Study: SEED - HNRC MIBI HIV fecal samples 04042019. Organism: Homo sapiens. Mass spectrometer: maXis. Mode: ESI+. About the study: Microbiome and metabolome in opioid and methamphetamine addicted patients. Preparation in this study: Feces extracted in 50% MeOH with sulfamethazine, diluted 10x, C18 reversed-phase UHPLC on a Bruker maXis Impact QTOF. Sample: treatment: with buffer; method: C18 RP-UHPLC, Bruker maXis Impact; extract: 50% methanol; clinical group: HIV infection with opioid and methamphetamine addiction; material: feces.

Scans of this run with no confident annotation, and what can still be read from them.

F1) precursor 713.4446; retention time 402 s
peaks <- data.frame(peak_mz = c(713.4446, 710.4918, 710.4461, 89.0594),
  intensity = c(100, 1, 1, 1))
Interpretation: Ion formula probably C36H66NaO12+. A better scan would help confirm this.

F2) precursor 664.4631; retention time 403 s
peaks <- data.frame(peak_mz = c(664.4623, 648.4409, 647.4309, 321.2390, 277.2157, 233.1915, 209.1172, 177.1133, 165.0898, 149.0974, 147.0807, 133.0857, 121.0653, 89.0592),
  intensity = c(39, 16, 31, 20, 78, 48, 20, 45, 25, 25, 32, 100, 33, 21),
  ann = c("precursor", NA, NA, NA, NA, "C16H25O+", "C12H17O3+", "C8H17O4+", NA, "C10H13O+", "C10H11O+", "C6H13O3+", "C8H9O+", NA))
Interpretation: Ion C34H66NO11+, likely [M+NH4]+ of C34H62O11; structure open. A better scan would help confirm this. Estimated probability 0.91.
Structure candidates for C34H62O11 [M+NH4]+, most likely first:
0.43 Oxtoxynol-10, CC(C)(C)CC(C)(C)c1ccc(OCCOCCOCCOCCOCCOCCOCCOCCOCCOCCO)cc1
0.09 CCCCCCCCc1ccc(OCCOCCOCCOCCOCCOCCOCCOCCOCCOCCO)cc1
0.48 other

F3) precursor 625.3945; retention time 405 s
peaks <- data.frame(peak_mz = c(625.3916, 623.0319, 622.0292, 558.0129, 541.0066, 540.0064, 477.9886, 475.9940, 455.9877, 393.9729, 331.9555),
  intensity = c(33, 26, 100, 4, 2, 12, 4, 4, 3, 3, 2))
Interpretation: Ion formula C32H58NaO10+; adduct and structure open. This ion alone may not settle the call. Much of the strong signal is not assigned to this ion.

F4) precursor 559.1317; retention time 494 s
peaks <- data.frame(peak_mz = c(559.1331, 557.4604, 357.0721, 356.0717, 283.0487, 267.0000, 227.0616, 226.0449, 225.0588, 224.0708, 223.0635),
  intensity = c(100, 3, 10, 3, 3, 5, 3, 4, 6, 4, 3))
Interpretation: Reads as siloxane background ion. A better scan would help confirm this. Estimated probability 0.93.

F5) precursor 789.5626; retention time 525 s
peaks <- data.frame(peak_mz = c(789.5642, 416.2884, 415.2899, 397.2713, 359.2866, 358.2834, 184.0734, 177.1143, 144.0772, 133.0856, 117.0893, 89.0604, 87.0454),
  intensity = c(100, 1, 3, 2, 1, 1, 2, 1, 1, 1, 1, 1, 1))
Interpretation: Low-mass fragments fit 144.0772 C5H10N3O2+, 89.0604 C4H9O2+, 87.0454 C4H7O2+. Possible markers: 89.0604 (polyethylene glycol unit). No formula scored well. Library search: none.

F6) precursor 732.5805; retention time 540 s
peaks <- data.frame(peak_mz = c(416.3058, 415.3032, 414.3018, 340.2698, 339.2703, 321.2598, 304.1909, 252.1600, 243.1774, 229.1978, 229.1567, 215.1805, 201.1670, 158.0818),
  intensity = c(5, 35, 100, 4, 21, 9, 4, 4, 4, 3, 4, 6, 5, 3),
  ann = c(NA, NA, "C26H40NO3+", NA, "C24H35O+", "C24H33+", NA, NA, NA, NA, NA, "C16H23+", NA, NA))
Interpretation: Ion C44H78NO7+, likely [M+H]+ of C44H77NO7; structure open. Estimated probability 0.86.
Structure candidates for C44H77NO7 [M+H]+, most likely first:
0.16 CCCCCCC(O)CCCCCCCCCCC(=O)OC1CCC2(C)C(CCC3C2CC(O)C2(C)C(C(C)CCC(=O)NCC(=O)O)CCC32)C1 (in silico)
0.84 other

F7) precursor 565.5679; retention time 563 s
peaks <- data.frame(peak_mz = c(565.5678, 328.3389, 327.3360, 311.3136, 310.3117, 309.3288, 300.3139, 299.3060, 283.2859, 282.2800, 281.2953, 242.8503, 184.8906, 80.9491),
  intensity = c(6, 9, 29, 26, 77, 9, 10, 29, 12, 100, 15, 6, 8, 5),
  ann = c("precursor", NA, NA, NA, "C20H40NO+", "C20H41N2+", NA, "C18H39N2O+", NA, "C18H36NO+", "C18H37N2+", NA, NA, NA))
Interpretation: [M+H]+ of C36H72N2O2; probably N-[2-(hexadecanoylamino)ethyl]octadecanamide, CCCCCCCCCCCCCCCCCC(=O)NCCNC(=O)CCCCCCCCCCCCCCC or a near isomer. Class: Fatty Acyls. Estimated probability 0.73.
Structure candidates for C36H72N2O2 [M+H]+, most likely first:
0.73 N-[2-(hexadecanoylamino)ethyl]octadecanamide, CCCCCCCCCCCCCCCCCC(=O)NCCNC(=O)CCCCCCCCCCCCCCC
0.27 other

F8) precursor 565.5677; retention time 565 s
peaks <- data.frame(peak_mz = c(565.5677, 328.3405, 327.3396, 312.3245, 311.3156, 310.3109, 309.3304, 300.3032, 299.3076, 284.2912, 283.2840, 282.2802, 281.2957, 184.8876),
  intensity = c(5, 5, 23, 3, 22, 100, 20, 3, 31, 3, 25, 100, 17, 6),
  ann = c("precursor", NA, "C20H43N2O+", NA, NA, "C20H40NO+", NA, NA, "C18H39N2O+", NA, NA, "C18H36NO+", "C18H37N2+", NA))
Interpretation: [M+H]+ of C36H72N2O2; probably N-[2-(hexadecanoylamino)ethyl]octadecanamide, CCCCCCCCCCCCCCCCCC(=O)NCCNC(=O)CCCCCCCCCCCCCCC or a near isomer. Class: Fatty Acyls. Estimated probability 0.73.
Structure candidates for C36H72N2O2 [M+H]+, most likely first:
0.73 N-[2-(hexadecanoylamino)ethyl]octadecanamide, CCCCCCCCCCCCCCCCCC(=O)NCCNC(=O)CCCCCCCCCCCCCCC
0.27 other

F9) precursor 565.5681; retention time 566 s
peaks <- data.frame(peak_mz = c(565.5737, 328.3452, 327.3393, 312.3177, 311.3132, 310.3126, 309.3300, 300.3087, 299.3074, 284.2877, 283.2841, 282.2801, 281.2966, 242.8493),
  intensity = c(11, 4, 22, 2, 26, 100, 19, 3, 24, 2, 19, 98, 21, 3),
  ann = c("precursor", NA, "C20H43N2O+", NA, NA, "C20H40NO+", "C20H41N2+", NA, "C18H39N2O+", NA, NA, "C18H36NO+", "C18H37N2+", NA))
Interpretation: [M+H]+ of C36H72N2O2; probably N-[2-(hexadecanoylamino)ethyl]octadecanamide, CCCCCCCCCCCCCCCCCC(=O)NCCNC(=O)CCCCCCCCCCCCCCC or a near isomer. Class: Fatty Acyls. Estimated probability 0.73.
Structure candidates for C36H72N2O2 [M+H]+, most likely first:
0.73 N-[2-(hexadecanoylamino)ethyl]octadecanamide, CCCCCCCCCCCCCCCCCC(=O)NCCNC(=O)CCCCCCCCCCCCCCC
0.27 other

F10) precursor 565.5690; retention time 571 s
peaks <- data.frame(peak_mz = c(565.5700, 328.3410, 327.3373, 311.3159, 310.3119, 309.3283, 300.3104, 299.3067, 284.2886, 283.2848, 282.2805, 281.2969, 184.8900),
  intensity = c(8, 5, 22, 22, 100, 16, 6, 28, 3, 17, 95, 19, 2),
  ann = c("precursor", NA, "C20H43N2O+", NA, "C20H40NO+", "C20H41N2+", NA, "C18H39N2O+", NA, NA, "C18H36NO+", "C18H37N2+", NA))
Interpretation: [M+H]+ of C36H72N2O2; probably N-[2-(hexadecanoylamino)ethyl]octadecanamide, CCCCCCCCCCCCCCCCCC(=O)NCCNC(=O)CCCCCCCCCCCCCCC or a near isomer. Class: Fatty Acyls. Estimated probability 0.73.
Structure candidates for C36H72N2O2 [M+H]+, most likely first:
0.73 N-[2-(hexadecanoylamino)ethyl]octadecanamide, CCCCCCCCCCCCCCCCCC(=O)NCCNC(=O)CCCCCCCCCCCCCCC
0.27 other

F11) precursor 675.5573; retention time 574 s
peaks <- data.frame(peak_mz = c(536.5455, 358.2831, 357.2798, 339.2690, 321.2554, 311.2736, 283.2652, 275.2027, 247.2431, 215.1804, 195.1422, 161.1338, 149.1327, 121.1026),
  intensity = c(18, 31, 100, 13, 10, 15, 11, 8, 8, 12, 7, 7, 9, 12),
  ann = c(NA, NA, "C24H37O2+", "C24H35O+", NA, "C23H35+", "C18H35O2+", "C18H27O2+", "C18H31+", "C16H23+", NA, "C12H17+", "C11H17+", "C9H13+"))
Interpretation: Ion C42H75O6+, likely [M+H]+ of C42H74O6; structure open. Class: Steroids and steroid derivatives. Estimated probability 0.85.
Structure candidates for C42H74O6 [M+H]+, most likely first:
0.08 CCCCCCC(O)CCCCCCCCCCC(=O)OC1CCC2(C)C(CCC3C2CC(O)C2(C)C(C(C)CCC(=O)O)CCC32)C1 (in silico)
0.06 CCCCCCC(O)CCCCCCCCCCC(=O)OC1CCC2(C)C(C1)CC(O)C1C2CCC2(C)C(C(C)CCC(=O)O)CCC12 (in silico)
0.86 other

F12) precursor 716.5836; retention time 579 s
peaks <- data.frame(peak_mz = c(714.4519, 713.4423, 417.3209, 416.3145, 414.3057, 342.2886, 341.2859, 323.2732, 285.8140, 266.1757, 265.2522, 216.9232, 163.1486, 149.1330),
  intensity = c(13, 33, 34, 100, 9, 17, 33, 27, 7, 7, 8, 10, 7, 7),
  ann = c(NA, NA, NA, NA, NA, NA, "C24H37O+", NA, NA, "C15H24NO3+", NA, NA, "C12H19+", "C11H17+"))
Interpretation: Ion formula probably C44H78NO6+. A better scan would help confirm this. Estimated probability 0.90.

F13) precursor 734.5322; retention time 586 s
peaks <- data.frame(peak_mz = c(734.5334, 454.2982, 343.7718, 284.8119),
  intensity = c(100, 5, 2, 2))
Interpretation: Ion C44H73NNaO6+, likely [M+Na]+ of C44H73NO6; structure open. Class: Steroids and steroid derivatives. A better scan would help confirm this. Estimated probability 0.83.
Structure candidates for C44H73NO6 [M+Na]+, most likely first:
0.39 CCCCCC=CCC=CCCCCCCCC(=O)OC1CCC2(C)C(CCC3C2CC(O)C2(C)C(C(C)CCC(=O)NCC(=O)O)CCC32)C1
0.05 CCCCCC=CCC=CCCCCCCCC(=O)OC1CCC2(C)C(C1)CC(O)C1C2CCC2(C)C(C(C)CCC(=O)NCC(=O)O)CCC12 (in silico)
0.56 other

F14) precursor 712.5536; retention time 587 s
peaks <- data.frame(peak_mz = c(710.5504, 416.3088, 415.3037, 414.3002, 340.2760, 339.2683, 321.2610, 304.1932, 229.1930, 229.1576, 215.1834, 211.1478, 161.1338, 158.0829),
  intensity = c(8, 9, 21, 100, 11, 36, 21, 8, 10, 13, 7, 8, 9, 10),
  ann = c(NA, NA, NA, NA, "C24H36O+•", "C24H35O+", "C24H33+", "C18H26NO3+", NA, NA, NA, NA, "C12H17+", "C7H12NO3+"))
Interpretation: [M+H]+ of C44H73NO6; a weak lead is CCCCCC=CCC=CCCCCCCCC(=O)OC1CCC2(C)C(CCC3C2CC(O)C2(C)C(C(C)CCC(=O)NCC(=O)O)CCC32)C1 or something close to it. Class: Steroids and steroid derivatives. Estimated probability 0.57.
Structure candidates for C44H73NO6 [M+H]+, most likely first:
0.57 CCCCCC=CCC=CCCCCCCCC(=O)OC1CCC2(C)C(CCC3C2CC(O)C2(C)C(C(C)CCC(=O)NCC(=O)O)CCC32)C1
0.43 other

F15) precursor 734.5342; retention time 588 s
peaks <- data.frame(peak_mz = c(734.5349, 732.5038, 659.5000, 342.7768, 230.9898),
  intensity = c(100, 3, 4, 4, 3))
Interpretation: Ion formula C44H73NNaO6+; adduct and structure open. This ion alone may not settle the call.

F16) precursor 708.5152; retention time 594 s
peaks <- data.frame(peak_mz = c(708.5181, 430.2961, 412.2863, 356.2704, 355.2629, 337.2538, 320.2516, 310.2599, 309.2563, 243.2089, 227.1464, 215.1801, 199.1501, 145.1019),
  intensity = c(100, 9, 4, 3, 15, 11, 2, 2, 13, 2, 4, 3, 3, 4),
  ann = c("precursor", NA, NA, "C22H37NaO2+•", "C22H36NaO2+", NA, "C24H32+•", NA, NA, NA, NA, "C16H23+", "C15H19+", "C11H13+"))
Interpretation: Ion C42H71NNaO6+, likely [M+Na]+ of C42H71NO6; structure open. Class: Steroids and steroid derivatives. This ion alone may not settle the call. Estimated probability 0.87.

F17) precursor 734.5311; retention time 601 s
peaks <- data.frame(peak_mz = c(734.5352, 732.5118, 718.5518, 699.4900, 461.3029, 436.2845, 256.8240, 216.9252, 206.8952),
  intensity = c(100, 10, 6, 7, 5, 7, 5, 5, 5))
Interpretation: Ion formula probably C44H73NNaO6+. This ion alone may not settle the call.

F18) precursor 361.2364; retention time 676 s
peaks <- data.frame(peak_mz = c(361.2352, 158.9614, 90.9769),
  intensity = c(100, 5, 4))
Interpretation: Ion formula probably C20H34NaO4+. A better scan would help confirm this.

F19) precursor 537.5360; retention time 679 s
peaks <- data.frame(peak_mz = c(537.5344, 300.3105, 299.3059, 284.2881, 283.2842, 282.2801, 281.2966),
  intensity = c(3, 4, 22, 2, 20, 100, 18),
  ann = c("precursor", NA, "C18H39N2O+", NA, NA, "C18H36NO+", "C18H37N2+"))
Interpretation: [M+H]+ of C34H68N2O2; a weak lead is N-[2-(hexadecanoylamino)ethyl]hexadecanamide, CCCCCCCCCCCCCCCC(=O)NCCNC(=O)CCCCCCCCCCCCCCC or something close to it. Class: Fatty Acyls. Estimated probability 0.68.
Structure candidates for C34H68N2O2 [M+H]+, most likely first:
0.68 N-[2-(hexadecanoylamino)ethyl]hexadecanamide, CCCCCCCCCCCCCCCC(=O)NCCNC(=O)CCCCCCCCCCCCCCC
0.32 other

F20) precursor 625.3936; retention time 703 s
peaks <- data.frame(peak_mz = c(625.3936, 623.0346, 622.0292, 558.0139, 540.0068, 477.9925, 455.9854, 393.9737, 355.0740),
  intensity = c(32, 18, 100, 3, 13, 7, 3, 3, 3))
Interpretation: Ion formula C32H58NaO10+; adduct and structure open. This ion alone may not settle the call. Much of the strong signal is not assigned to this ion.

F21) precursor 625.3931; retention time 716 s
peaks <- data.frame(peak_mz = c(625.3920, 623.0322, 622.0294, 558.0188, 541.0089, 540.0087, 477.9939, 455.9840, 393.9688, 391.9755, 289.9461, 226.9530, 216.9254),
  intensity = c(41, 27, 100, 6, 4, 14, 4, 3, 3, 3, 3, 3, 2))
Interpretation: Ion formula C32H58NaO10+; adduct and structure open. This ion alone may not settle the call. Much of the strong signal is not assigned to this ion.

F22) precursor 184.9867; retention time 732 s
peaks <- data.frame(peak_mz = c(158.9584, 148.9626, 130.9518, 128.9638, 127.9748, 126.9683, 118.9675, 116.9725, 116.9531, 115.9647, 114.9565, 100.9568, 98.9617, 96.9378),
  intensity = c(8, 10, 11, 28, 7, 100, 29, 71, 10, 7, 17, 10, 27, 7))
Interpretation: Reads as inorganic or metal-containing ion. Estimated probability 0.80.

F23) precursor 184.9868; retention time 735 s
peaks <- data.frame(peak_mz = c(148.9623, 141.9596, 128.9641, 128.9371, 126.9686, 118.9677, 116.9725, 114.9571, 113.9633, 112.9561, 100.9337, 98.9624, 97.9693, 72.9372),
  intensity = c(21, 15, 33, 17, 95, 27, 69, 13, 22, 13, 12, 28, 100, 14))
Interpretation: Reads as inorganic or metal-containing ion. Estimated probability 0.80.

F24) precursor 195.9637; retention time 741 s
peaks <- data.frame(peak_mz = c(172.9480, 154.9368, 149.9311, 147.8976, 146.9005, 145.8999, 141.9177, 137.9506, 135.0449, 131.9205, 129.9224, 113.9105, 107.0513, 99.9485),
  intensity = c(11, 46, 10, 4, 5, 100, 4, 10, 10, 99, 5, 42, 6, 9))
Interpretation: Reads as inorganic or metal-containing ion. Estimated probability 0.80.

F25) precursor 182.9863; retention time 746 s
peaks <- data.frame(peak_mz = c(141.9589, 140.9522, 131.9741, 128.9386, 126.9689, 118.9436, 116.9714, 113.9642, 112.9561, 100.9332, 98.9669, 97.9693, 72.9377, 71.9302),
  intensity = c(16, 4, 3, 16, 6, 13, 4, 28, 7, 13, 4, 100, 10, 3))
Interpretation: Reads as inorganic or metal-containing ion. Estimated probability 0.80.
